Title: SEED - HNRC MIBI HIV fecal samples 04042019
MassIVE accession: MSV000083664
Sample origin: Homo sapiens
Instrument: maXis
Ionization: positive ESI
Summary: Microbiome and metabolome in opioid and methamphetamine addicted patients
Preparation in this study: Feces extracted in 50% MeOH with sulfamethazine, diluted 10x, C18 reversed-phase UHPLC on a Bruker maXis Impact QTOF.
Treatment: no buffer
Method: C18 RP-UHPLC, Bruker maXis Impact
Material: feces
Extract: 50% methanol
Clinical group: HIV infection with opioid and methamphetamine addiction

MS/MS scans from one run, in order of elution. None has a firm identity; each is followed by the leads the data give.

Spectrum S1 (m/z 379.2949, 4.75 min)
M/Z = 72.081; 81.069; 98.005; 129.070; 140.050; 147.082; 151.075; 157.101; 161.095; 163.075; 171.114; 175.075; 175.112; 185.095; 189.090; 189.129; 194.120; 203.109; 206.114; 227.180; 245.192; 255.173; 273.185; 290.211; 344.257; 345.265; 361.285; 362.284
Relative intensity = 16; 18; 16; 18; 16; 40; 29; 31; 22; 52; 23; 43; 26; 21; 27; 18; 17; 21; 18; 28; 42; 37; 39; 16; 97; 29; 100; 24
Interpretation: Tentative composition C22H39N2O3+.

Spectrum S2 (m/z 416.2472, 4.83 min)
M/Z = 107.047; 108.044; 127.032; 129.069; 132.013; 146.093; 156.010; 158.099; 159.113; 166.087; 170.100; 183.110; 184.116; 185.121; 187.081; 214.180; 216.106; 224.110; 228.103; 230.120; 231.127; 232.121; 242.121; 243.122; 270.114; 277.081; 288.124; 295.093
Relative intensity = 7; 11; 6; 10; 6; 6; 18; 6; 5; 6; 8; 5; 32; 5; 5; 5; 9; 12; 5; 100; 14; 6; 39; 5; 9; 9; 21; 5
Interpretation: Fragments with one fitting formula: 129.069 C10H9+. Candidate ion formulas, none certain: C21H38NO5S+ (score 0.15, explains 71%).

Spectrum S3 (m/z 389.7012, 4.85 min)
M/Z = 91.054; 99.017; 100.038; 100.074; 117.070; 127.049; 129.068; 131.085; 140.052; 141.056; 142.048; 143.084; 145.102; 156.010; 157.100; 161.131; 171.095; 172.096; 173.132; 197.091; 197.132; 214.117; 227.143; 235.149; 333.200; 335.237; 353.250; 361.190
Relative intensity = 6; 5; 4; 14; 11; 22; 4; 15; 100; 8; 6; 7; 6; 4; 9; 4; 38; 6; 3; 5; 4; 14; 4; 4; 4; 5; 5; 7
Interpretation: Fragments with one fitting formula: 157.100 C12H13+, 143.084 C11H11+, 131.085 C10H11+, 127.049 C5H7N2O2+, 117.070 C9H9+, 91.054 C7H7+.

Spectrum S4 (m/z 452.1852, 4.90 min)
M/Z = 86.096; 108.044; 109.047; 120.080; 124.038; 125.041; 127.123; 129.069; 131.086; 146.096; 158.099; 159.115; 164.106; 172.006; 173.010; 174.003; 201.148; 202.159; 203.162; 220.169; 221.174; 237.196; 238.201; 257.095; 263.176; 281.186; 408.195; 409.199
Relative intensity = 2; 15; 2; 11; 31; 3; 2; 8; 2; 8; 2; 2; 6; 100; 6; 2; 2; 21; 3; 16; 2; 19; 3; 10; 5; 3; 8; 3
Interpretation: Tentative composition C21H30N3O6S+. Likely class: Benzene and substituted derivatives. (p = 0.67).
Peak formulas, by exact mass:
- 108.044 = C6H6NO+
- 120.080 = C8H10N+
- 124.038 = C6H6NO2+
- 129.069 = C10H9+
- 146.096 = C10H12N+
- 164.106 = C10H14NO+
- 172.006 = C6H6NO3S+
- 202.159 = C14H20N+
- 220.169 = C14H22NO+
- 237.196 = C14H25N2O+
- 408.195 = C20H30N3O4S+ (loss of CO2)

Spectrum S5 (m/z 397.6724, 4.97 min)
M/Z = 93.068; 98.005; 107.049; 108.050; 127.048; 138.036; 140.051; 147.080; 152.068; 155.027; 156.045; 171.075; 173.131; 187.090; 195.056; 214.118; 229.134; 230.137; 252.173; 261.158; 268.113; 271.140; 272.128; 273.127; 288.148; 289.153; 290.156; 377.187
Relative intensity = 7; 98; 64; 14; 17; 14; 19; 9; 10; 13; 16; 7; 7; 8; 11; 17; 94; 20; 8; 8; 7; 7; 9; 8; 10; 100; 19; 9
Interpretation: Fragments with one fitting formula: 173.131 C13H17+, 171.075 C7H11N2O3+, 107.049 C7H7O+.

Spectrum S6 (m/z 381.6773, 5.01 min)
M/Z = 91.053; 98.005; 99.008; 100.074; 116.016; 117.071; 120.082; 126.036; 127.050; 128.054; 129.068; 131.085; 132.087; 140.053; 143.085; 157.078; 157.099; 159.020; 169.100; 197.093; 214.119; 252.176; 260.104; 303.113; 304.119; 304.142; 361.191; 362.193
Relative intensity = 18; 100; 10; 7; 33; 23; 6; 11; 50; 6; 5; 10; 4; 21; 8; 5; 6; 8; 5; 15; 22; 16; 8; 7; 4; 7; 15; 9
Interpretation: Fragments with one fitting formula: 143.085 C11H11+, 131.085 C10H11+, 127.050 C5H7N2O2+, 91.053 C7H7+. Commonly read as 91.053 (benzyl or tropylium), though other structures fit.

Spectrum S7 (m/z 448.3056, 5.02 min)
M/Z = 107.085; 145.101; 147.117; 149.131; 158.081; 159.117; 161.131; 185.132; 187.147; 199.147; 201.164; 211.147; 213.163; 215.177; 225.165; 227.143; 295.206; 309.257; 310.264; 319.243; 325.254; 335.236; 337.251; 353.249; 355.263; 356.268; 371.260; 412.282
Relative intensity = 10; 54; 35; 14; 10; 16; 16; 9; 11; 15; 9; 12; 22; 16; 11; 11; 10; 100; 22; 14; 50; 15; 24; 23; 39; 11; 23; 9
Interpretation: Tentative composition C26H42NO5+. (p = 0.76).
Peak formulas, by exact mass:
- 107.085 = C8H11+
- 145.101 = C11H13+
- 149.131 = C11H17+
- 158.081 = C7H12NO3+
- 161.131 = C12H17+
- 185.132 = C14H17+
- 187.147 = C14H19+
- 199.147 = C15H19+
- 211.147 = C16H19+
- 213.163 = C16H21+
- 227.143 = C16H19O+
- 309.257 = C23H33+
- 310.264 = C23H34+•
- 335.236 = C24H31O+
- 337.251 = C24H33O+
- 355.263 = C24H35O2+ (loss of C2H7NO3)
- 412.282 = C26H38NO3+ (loss of 2 H2O)

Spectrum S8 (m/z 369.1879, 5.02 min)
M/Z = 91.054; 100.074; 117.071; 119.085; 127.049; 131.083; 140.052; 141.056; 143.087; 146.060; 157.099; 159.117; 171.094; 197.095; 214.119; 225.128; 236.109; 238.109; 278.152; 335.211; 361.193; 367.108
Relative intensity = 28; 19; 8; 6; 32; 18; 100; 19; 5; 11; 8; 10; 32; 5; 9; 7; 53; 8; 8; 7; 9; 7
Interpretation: Fragments with one fitting formula: 127.049 C5H7N2O2+, 119.085 C9H11+, 91.054 C7H7+. Commonly read as 91.054 (benzyl or tropylium), though other structures fit.

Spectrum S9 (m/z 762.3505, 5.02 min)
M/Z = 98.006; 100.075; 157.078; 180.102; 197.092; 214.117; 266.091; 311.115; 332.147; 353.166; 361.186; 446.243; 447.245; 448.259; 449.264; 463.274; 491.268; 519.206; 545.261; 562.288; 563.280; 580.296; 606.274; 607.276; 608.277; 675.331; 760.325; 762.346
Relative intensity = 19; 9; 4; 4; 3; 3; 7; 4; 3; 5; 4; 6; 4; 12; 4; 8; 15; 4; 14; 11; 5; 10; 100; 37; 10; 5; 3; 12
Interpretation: Ion C39H52N7O5S2+, likely [M+H]+ of C39H51N7O5S2; structure open. Likely class: Carboxylic acids and derivatives. (p = 0.98).
Peak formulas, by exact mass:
- 98.006 = C4H4NS+
- 100.075 = C5H10NO+
- 762.346 = precursor
Ranked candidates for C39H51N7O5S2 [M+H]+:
- CC(C)c1nc(CNC(=O)NC(CCN2CCOCC2)C(=O)NC(CCC(Cc2ccccc2)NC(=O)OCc2cncs2)Cc2ccccc2)cs1 (in silico): 0.12
- CCc1nc(CN(C)C(=O)NC(CCN2CCOCC2)C(=O)NC(CCC(Cc2ccccc2)NC(=O)OCc2cncs2)Cc2ccccc2)cs1 (in silico): 0.07
- not listed: 0.81

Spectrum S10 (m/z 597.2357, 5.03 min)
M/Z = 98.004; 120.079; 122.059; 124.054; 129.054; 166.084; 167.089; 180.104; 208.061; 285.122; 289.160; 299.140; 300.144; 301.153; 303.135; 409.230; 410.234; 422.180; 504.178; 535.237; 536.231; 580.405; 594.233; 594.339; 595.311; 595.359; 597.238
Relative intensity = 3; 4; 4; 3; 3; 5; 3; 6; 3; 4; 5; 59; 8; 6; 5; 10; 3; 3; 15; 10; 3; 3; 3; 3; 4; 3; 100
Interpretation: Ion C33H35FN2NaO6+, likely [M+Na]+ of C33H35FN2O6; structure open. Likely class: Pyrroles. This ion alone may not settle the call. (p = 0.83).
Peak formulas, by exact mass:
- 120.079 = C8H10N+
- 122.059 = C7H8NO+
- 124.054 = C7H7FN+
- 129.054 = C6H9O3+
- 535.237 = C32H33FN2NaO3+ (loss of CH2O3)
- 597.238 = precursor

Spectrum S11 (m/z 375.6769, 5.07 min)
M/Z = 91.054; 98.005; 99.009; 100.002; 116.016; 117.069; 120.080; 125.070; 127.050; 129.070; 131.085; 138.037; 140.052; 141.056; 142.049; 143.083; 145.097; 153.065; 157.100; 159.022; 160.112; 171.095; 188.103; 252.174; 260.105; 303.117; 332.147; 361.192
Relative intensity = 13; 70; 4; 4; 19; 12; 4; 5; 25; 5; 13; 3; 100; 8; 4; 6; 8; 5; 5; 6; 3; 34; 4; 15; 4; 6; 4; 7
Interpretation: Fragments with one fitting formula: 157.100 C12H13+, 131.085 C10H11+, 127.050 C5H7N2O2+, 117.069 C9H9+, 91.054 C7H7+.

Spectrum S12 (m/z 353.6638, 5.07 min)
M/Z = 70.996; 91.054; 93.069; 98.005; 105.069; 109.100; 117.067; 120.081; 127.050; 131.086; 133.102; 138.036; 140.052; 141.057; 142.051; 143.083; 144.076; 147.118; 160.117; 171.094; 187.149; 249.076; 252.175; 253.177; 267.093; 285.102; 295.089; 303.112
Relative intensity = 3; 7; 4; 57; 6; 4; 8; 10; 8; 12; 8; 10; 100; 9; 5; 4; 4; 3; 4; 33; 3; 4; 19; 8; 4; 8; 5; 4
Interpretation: Fragments with one fitting formula: 131.086 C10H11+, 120.081 C8H10N+, 105.069 C8H9+, 91.054 C7H7+.

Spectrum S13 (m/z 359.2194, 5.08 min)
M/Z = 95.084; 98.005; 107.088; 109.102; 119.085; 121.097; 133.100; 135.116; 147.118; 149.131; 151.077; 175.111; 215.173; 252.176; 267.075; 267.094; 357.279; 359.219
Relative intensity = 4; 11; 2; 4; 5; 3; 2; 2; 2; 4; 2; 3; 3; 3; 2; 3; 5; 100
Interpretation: Tentative composition C20H32NaO4+.

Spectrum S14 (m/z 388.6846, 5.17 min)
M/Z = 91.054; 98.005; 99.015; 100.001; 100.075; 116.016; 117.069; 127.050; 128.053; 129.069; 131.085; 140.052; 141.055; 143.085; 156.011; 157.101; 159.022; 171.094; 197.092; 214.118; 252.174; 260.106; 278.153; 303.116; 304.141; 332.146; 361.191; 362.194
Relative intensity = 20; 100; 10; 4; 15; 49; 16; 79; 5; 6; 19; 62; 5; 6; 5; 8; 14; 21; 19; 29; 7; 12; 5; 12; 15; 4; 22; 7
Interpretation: Fragments with one fitting formula: 157.101 C12H13+, 143.085 C11H11+, 131.085 C10H11+, 129.069 C10H9+, 127.050 C5H7N2O2+, 117.069 C9H9+, 91.054 C7H7+. Commonly read as 91.054 (benzyl or tropylium), though other structures fit.

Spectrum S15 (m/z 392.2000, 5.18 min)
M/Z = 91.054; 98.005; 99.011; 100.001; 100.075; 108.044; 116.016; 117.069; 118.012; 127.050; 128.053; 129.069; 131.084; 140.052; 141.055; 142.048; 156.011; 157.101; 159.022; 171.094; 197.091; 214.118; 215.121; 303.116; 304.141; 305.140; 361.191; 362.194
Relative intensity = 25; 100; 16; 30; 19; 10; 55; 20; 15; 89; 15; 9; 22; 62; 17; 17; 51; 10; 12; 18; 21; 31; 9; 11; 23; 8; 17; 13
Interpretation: Tentatively CC(C)CN(CC(O)C(N)Cc1ccccc1)S(=O)(=O)c1ccc(N)cc1 (C20H29N3O3S, [M+H]+). This scan alone may not settle the call. (p = 0.67).
Peak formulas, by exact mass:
- 91.054 = C7H7+
- 98.005 = C4H4NS+
- 100.075 = C5H10NO+
- 108.044 = C6H6NO+
- 116.016 = C4H6NOS+
- 117.069 = C9H9+
- 127.050 = C5H7N2O2+
- 129.069 = C10H9+
- 131.084 = C10H11+
- 140.052 = C7H10NS+
- 142.048 = C6H8NO3+
- 156.011 = C6H6NO2S+
- 157.101 = C12H13+
- 171.094 = C8H15N2S+
- 197.091 = C9H13N2O3+
- 214.118 = C9H16N3O3+
- 303.116 = C16H19N2O2S+ (loss of C4H11NO)
Ranked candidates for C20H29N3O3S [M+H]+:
- CC(C)CN(CC(O)C(N)Cc1ccccc1)S(=O)(=O)c1ccc(N)cc1: 0.67
- not listed: 0.33

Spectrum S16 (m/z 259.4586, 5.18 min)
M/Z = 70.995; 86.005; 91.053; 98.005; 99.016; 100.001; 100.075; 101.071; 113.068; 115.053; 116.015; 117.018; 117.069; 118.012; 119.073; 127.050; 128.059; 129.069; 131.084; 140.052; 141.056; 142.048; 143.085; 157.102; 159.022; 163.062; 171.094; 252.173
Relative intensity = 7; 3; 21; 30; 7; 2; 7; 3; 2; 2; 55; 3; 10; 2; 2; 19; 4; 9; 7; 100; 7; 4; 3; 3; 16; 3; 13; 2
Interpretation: Unknown.

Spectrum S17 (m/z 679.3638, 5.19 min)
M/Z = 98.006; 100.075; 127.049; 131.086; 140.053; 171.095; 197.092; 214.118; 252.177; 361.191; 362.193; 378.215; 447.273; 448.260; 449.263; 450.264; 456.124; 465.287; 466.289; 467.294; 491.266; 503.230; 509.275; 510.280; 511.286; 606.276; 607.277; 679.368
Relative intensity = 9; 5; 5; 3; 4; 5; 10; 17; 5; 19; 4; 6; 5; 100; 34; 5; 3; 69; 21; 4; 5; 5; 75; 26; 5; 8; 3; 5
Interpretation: [M+H]+ of C36H50N6O5S; a weak lead is CC(C)c1nc(CN(C)C(=O)NC(CCN2CCOCC2)C(=O)NC(CCC(Cc2ccccc2)NC(=O)O)Cc2ccccc2)cs1 or something close to it. (p = 0.52).
Peak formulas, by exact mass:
- 98.006 = C4H4NS+
- 100.075 = C5H10NO+
- 127.049 = C5H7N2O2+
- 171.095 = C8H15N2S+
- 197.092 = C9H13N2O3+
- 214.118 = C9H16N3O3+
- 252.177 = C15H26NS+
- 503.230 = C25H35N4O5S+
- 679.368 = precursor
Ranked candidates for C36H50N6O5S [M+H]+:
- CC(C)c1nc(CN(C)C(=O)NC(CCN2CCOCC2)C(=O)NC(CCC(Cc2ccccc2)NC(=O)O)Cc2ccccc2)cs1: 0.39
- not listed: 0.61

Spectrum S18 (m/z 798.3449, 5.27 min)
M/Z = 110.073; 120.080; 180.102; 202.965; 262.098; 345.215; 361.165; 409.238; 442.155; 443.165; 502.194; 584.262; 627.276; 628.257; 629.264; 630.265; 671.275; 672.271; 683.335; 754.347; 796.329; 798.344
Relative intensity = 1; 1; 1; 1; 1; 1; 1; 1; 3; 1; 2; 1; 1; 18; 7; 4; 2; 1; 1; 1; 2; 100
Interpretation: [M+Na]+ of C40H53N7O5S2; a weak lead is Cobicistat, CC(C)c1nc(CN(C)C(=O)NC(CCN2CCOCC2)C(=O)NC(CCC(Cc2ccccc2)NC(=O)OCc2cncs2)Cc2ccccc2)cs1 or something close to it. Likely class: Carboxylic acids and derivatives. (p = 0.62).
Peak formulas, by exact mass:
- 120.080 = C8H10N+
- 672.271 = C33H43N7NaO3S2+
- 754.347 = C39H53N7NaO3S2+ (loss of CO2)
- 798.344 = precursor
Ranked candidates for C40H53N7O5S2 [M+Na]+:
- Cobicistat, CC(C)c1nc(CN(C)C(=O)NC(CCN2CCOCC2)C(=O)NC(CCC(Cc2ccccc2)NC(=O)OCc2cncs2)Cc2ccccc2)cs1: 0.46
- not listed: 0.54

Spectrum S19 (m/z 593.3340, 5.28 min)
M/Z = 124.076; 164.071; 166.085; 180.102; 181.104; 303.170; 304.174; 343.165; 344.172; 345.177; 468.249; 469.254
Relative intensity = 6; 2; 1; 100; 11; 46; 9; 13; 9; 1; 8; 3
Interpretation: Tentatively Urobilinogen, CCC1=C(C)C(Cc2[nH]c(Cc3[nH]c(CC4NC(=O)C(C)=C4CC)c(C)c3CCC(=O)O)c(CCC(=O)O)c2C)NC1=O (C33H44N4O6, [M+H]+). Likely class: Tetrapyrroles and derivatives. (p = 0.65).
Peak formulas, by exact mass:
- 124.076 = C7H10NO+
- 180.102 = C10H14NO2+
- 303.170 = C17H23N2O3+
- 343.165 = C19H23N2O4+
Ranked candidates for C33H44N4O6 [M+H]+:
- Urobilinogen, CCC1=C(C)C(Cc2[nH]c(Cc3[nH]c(CC4NC(=O)C(C)=C4CC)c(C)c3CCC(=O)O)c(CCC(=O)O)c2C)NC1=O: 0.65
- CCC1=C(C)C(Cc2[nH]c(Cc3[nH]c(CC4NC(=O)C(CC)=C4C)c(C)c3CCC(=O)O)c(CCC(=O)O)c2C)NC1=O: 0.06
- not listed: 0.29
